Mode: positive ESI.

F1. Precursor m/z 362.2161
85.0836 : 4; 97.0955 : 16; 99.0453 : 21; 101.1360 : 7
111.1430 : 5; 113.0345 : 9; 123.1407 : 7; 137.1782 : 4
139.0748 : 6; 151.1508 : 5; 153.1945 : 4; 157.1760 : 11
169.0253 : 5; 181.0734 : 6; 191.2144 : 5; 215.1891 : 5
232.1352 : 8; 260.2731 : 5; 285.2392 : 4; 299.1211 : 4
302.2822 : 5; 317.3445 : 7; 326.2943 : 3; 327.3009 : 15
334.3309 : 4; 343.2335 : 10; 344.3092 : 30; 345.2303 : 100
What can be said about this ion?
Composition C17H32NO7+; not identified further. This scan alone may not settle the call. Much of the strong signal is not assigned to this ion. Retention time: 11.4 min.

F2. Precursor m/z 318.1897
95.0849 : 7 [C7H11+]; 97.0643 : 40 [C6H9O+]; 99.0435 : 100 [C5H7O2+]; 101.0593 : 16 [C5H9O2+]
109.0645 : 5 [C7H9O+]; 109.1013 : 3; 111.0436 : 4 [C6H7O2+]; 111.0799 : 4
113.0594 : 9 [C6H9O2+]; 115.0749 : 35 [C6H11O2+]; 123.0801 : 8 [C8H11O+]; 125.0596 : 5 [C7H9O2+]
125.0951 : 2; 127.0751 : 4 [C7H11O2+]; 137.0951 : 4 [C9H13O+]; 139.0754 : 2
141.0907 : 6 [C8H13O2+]; 143.0698 : 3; 145.0493 : 5 [C6H9O4+]; 157.0855 : 39 [C8H13O3+]
165.0902 : 3; 167.1064 : 2; 169.0853 : 6 [C9H13O3+]; 171.1012 : 2
203.0930 : 4; 276.0049 : 2
What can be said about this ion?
Likely formula C15H24O6 ([M+NH4]+, ion C15H28NO6+). Retention time: 11.4 min.
Structure candidates for C15H24O6 [M+NH4]+, most likely first: CC=COC1C(C2COC(C)(C)O2)OC2OC(C)(C)OC21 (0.11) | something else (0.89)

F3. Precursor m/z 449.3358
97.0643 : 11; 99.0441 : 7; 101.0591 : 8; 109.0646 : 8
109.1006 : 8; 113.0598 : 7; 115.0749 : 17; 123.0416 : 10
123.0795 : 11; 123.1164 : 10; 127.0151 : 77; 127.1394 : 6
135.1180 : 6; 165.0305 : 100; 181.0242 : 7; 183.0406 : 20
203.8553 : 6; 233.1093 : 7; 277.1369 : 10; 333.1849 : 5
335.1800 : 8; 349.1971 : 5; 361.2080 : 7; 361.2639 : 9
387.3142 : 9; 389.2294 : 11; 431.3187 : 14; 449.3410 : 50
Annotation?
Ion formula probably C26H45N2O4+. This scan alone may not settle the call. Retention time: 11.5 min.

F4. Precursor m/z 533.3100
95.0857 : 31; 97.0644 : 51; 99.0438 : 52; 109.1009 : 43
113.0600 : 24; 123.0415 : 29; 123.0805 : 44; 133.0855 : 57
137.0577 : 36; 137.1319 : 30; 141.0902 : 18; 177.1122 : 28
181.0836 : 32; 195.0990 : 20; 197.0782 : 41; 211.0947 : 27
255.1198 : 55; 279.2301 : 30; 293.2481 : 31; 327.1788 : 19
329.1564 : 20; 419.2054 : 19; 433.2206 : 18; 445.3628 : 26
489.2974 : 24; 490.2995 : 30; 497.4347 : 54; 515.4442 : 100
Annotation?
Ion formula probably C30H45O8+. This scan alone may not settle the call. Retention time: 11.5 min.

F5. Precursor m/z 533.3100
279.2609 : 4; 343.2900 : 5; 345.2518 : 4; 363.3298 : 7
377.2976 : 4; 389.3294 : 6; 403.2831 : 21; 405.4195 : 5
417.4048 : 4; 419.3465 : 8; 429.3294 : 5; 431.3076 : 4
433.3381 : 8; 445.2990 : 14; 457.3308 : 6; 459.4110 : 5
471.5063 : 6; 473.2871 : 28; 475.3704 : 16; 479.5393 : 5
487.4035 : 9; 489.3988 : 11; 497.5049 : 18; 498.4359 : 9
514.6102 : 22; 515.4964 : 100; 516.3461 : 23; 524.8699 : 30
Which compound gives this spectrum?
Ion formula probably C30H45O8+. This scan alone may not settle the call. Much of the strong signal is not assigned to this ion. Retention time: 11.5 min.

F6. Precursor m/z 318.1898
95.0852 : 5 [C7H11+]; 97.0643 : 45 [C6H9O+]; 99.0435 : 100 [C5H7O2+]; 101.0592 : 16 [C5H9O2+]
107.0846 : 2; 109.0642 : 4 [C7H9O+]; 109.1005 : 4 [C8H13+]; 111.0438 : 6 [C6H7O2+]
111.0803 : 4 [C7H11O+]; 113.0593 : 13 [C6H9O2+]; 115.0750 : 37 [C6H11O2+]; 123.0800 : 7 [C8H11O+]
125.0589 : 3; 127.0748 : 3; 137.0959 : 5 [C9H13O+]; 141.0907 : 5 [C8H13O2+]
143.0691 : 3; 145.0496 : 4 [C6H9O4+]; 157.0854 : 44 [C8H13O3+]; 159.1184 : 2
165.0897 : 4; 169.0855 : 5 [C9H13O3+]; 171.1031 : 2; 247.0903 : 2
256.2261 : 2; 276.0066 : 2; 318.1882 : 7 [precursor]
What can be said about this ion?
Likely formula C15H24O6 ([M+NH4]+, ion C15H28NO6+). Retention time: 11.6 min.
Structure candidates for C15H24O6 [M+NH4]+, most likely first: CC=COC1C(C2COC(C)(C)O2)OC2OC(C)(C)OC21 (0.11) | something else (0.89)

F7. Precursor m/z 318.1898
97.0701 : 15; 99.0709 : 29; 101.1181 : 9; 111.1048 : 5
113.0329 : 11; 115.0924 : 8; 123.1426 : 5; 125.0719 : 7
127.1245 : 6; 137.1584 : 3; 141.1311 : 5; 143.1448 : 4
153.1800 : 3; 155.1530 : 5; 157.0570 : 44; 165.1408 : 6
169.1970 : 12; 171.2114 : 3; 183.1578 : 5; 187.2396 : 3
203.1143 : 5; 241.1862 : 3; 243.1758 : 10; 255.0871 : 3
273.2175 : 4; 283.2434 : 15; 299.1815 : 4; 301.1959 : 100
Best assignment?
Composition C15H28NO6+; not identified further. This scan alone may not settle the call. Much of the strong signal is not assigned to this ion. Retention time: 11.6 min.

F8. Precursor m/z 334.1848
95.0854 : 27 [C7H11+]; 96.1013 : 16; 97.0642 : 100 [C6H9O+]; 99.0438 : 76 [C5H7O2+]
101.0591 : 62 [C5H9O2+]; 106.1253 : 16; 110.8814 : 19; 111.0441 : 26 [C6H7O2+]
111.0796 : 19 [C7H11O+]; 113.0594 : 75 [C6H9O2+]; 115.0751 : 53 [C6H11O2+]; 121.8320 : 16
123.0800 : 40 [C8H11O+]; 123.1165 : 22 [C9H15+]; 131.0696 : 59 [C6H11O3+]; 147.8559 : 18
159.9675 : 18; 160.0233 : 16 [C5H6NO5+]; 169.0859 : 59 [C9H13O3+]; 171.0996 : 24
195.0903 : 16; 207.8822 : 19; 215.1268 : 67 [C11H19O4+]; 287.8365 : 18
295.8436 : 18; 316.1911 : 20; 316.2248 : 30
What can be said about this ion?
Ion formula probably C15H28NO7+. The call may need more than this one scan. Retention time: 11.6 min.

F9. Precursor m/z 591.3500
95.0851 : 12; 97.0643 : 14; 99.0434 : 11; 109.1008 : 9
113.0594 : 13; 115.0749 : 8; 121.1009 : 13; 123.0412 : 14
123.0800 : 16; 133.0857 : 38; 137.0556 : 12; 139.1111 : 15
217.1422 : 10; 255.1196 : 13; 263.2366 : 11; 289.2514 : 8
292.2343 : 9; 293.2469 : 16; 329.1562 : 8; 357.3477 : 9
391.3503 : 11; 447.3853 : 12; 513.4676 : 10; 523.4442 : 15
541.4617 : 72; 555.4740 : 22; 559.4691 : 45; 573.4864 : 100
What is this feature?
Small ions: 139.1111 C9H15O+, 133.0857 C6H13O3+, 123.0800 C8H11O+, 121.1009 C9H13+, 115.0749 C6H11O2+, 113.0594 C6H9O2+, 109.1008 C8H13+, 99.0434 C5H7O2+, 97.0643 C6H9O+, 95.0851 C7H11+. Commonly read as 133.0857 (polyethylene glycol unit), though other structures fit. Formula: undetermined. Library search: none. Retention time: 11.6 min.

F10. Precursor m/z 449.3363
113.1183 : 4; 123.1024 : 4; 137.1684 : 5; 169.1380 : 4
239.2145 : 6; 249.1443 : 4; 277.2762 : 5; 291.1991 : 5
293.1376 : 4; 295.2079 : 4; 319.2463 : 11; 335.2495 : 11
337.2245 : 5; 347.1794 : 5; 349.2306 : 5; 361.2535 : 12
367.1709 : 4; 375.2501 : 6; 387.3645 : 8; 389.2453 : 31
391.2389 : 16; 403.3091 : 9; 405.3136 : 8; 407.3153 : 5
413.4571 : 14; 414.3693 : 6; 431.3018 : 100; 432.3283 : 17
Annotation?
Ion formula probably C26H45N2O4+. This scan alone may not settle the call. Retention time: 11.7 min.

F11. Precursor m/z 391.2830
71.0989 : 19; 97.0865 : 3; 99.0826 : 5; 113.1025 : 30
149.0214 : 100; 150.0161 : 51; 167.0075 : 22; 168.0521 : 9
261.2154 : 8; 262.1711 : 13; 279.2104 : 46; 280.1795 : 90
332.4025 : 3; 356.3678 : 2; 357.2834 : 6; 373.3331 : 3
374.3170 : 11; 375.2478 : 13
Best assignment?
Ion formula probably C24H39O4+. Much of the strong signal is not assigned to this ion. Retention time: 11.8 min.

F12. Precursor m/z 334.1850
92.0100 : 23; 95.0849 : 34 [C7H11+]; 97.0644 : 100 [C6H9O+]; 99.0435 : 83 [C5H7O2+]
101.0591 : 57 [C5H9O2+]; 109.0647 : 34 [C7H9O+]; 111.0802 : 23 [C7H11O+]; 113.0593 : 75 [C6H9O2+]
115.0748 : 58 [C6H11O2+]; 123.0804 : 69 [C8H11O+]; 125.0590 : 30 [C7H9O2+]; 131.0698 : 60 [C6H11O3+]
147.8642 : 22; 166.7947 : 29; 169.0857 : 54 [C9H13O3+]; 187.8267 : 18
215.1266 : 70 [C11H19O4+]; 235.2872 : 21; 240.1088 : 25; 241.2708 : 41
296.9188 : 22; 305.9746 : 24; 316.1862 : 53; 316.2267 : 30
326.7607 : 20
Annotation?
Ion formula probably C15H28NO7+. The call may need more than this one scan. Retention time: 11.8 min.

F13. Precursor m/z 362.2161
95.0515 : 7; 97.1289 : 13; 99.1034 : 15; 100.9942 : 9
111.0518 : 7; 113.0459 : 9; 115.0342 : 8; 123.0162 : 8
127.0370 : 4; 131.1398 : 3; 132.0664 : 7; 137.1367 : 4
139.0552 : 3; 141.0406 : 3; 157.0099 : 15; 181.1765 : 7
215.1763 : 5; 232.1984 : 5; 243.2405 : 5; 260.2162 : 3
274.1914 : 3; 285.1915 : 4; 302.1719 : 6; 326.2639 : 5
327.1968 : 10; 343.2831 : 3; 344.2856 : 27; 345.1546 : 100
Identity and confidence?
Composition C17H32NO7+; not identified further. This scan alone may not settle the call. Much of the strong signal is not assigned to this ion. Retention time: 11.8 min.

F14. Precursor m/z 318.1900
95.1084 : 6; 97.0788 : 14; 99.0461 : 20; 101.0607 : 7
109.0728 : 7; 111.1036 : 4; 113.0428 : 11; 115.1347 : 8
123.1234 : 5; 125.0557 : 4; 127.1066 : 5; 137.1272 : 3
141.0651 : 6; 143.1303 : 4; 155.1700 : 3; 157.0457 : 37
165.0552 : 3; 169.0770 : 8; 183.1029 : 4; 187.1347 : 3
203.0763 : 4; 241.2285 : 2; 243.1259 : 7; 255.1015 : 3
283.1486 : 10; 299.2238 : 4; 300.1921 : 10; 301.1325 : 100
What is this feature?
Composition C15H28NO6+; not identified further. This scan alone may not settle the call. Much of the strong signal is not assigned to this ion. Retention time: 11.8 min.

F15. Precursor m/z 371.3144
95.0847 : 7 [C7H11+]; 101.0593 : 46 [C5H9O2+]; 106.0858 : 5; 109.1011 : 5 [C8H13+]
111.0437 : 94 [C6H7O2+]; 115.0757 : 4; 123.0414 : 11; 127.0747 : 4
129.0543 : 100 [C6H9O3+]; 133.0858 : 21; 135.1163 : 5 [C10H15+]; 137.0581 : 5
147.0650 : 18 [C6H11O4+]; 147.1167 : 5 [C11H15+]; 181.0831 : 7; 183.0618 : 12
197.0796 : 4; 209.0775 : 10; 239.1248 : 4; 255.1196 : 14
267.1193 : 6; 268.2630 : 12; 282.2779 : 5; 283.1129 : 9
309.2772 : 5 [C20H37O2+ (C2H6O2 lost)]; 311.2936 : 20 [C20H39O2+ (C2H4O2 lost)]; 325.3274 : 4; 371.3138 : 14 [precursor]
Annotation?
Tentatively Di(2-ethylhexyl) adipate, CCCCC(CC)COC(=O)CCCCC(=O)OCC(CC)CCCC (C22H42O4, [M+H]+). Likely class: Fatty Acyls. Retention time: 11.8 min.
Structure candidates for C22H42O4 [M+H]+, most likely first: Di(2-ethylhexyl) adipate, CCCCC(CC)COC(=O)CCCCC(=O)OCC(CC)CCCC (0.67) | Dioctyl adipate, CCCCCCCCOC(=O)CCCCC(=O)OCCCCCCCC (0.11) | something else (0.22)

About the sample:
Organism: Homo sapiens
Acquired on: LTQ Velos ETD
Sample: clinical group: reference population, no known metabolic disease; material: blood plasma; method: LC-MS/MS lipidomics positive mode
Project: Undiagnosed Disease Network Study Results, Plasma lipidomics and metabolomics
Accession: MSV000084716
